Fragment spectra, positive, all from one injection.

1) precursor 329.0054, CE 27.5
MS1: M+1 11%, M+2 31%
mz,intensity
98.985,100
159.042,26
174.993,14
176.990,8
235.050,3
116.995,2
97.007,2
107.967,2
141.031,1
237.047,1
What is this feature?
Tentative composition C9H19Cl3O4P+. What was isolated is the M+2 isotope of that ion. Retention 7.1 min.

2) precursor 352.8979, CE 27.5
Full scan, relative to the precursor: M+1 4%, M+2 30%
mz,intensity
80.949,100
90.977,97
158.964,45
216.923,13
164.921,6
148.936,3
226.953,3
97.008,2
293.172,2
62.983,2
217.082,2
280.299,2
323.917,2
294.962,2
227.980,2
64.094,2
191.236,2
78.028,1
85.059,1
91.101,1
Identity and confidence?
Likely inorganic or metal-containing ion. Retention 7.1 min.

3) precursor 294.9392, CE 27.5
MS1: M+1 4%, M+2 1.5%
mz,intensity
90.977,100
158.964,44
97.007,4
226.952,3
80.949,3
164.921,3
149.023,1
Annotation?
Likely inorganic or metal-containing ion. Retention 7.1 min.

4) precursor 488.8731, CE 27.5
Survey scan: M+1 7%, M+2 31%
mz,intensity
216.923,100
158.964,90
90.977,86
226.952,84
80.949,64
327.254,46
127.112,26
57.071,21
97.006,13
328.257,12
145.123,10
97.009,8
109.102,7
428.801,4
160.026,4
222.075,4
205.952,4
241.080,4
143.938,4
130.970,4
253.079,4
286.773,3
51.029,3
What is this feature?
Likely inorganic or metal-containing ion. Retention 7.1 min.

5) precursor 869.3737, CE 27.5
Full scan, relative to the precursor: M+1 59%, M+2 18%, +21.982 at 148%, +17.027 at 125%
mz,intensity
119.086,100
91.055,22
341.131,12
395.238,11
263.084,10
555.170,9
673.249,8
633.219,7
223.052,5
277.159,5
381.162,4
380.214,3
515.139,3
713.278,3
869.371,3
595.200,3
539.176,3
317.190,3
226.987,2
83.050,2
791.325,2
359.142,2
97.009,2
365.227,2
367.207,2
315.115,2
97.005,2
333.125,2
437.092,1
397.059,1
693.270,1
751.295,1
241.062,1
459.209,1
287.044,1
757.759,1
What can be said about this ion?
C53H59O7P2+; most likely C53H58O7P2 as [M+H]+. No structure assigned. Retention 7.1 min.
Structure candidates for C53H58O7P2 [M+H]+, most likely first: CC(C)(c1ccccc1)c1ccc(OP2OCC3(CO2)COP(=O)(Oc2ccc(C(C)(C)c4ccccc4)cc2C(C)(C)c2ccccc2)OC3)c(C(C)(C)c2ccccc2)c1 (in silico) (15%); not listed (85%)
Peak assignments: 91.055 C7H7+; 119.086 C9H11+; 223.052 C11H12O3P+; 263.084 C14H16O3P+; 277.159 C20H21O+; 341.131 C20H22O3P+; 395.238 C29H31O+; 555.170 C29H33O7P2+; 673.249 C38H43O7P2+ loss of C15H16; 869.371 precursor

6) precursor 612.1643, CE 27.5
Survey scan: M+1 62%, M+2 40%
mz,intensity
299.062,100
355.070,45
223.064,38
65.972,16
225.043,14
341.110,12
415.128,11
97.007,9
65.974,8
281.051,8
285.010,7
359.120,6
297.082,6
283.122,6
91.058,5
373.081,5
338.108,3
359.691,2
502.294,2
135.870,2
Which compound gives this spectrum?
Likely siloxane background ion. Retention 7.1 min.

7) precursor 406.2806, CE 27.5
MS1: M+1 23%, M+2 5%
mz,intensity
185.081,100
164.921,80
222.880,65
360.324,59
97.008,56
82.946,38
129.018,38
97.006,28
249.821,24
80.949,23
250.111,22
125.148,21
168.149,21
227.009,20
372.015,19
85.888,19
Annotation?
Tentative composition C20H40NO7+. This spectrum alone may not be enough to confirm it. Some main peaks are unassigned, so the spectrum may be mixed. Retention 7.1 min.

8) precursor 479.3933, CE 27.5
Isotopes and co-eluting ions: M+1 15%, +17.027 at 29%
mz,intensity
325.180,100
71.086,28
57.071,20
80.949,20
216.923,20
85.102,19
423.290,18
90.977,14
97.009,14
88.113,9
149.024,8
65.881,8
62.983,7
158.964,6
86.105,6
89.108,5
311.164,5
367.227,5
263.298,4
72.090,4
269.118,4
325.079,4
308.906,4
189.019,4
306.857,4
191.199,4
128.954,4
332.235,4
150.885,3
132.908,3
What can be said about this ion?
Tentative composition C29H52NO4+. What was isolated is the M+1 isotope of that ion. Retention 7.1 min.

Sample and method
Sample origin: Homo sapiens
MS platform: Thermo Q Exactive Orbitrap
Preparation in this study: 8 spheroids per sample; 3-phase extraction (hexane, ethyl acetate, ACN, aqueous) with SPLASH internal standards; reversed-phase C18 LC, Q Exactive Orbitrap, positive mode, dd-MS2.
Extract: hexane phase
Treatment: adipogenic differentiation cocktail
Strain: TERT-hWA
Method: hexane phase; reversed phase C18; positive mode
Material: Adipocyte spheroids
Time: day 6
Title: Time-resolved lipidomics analysis of TERT-hWA adipocytes upon differentiation
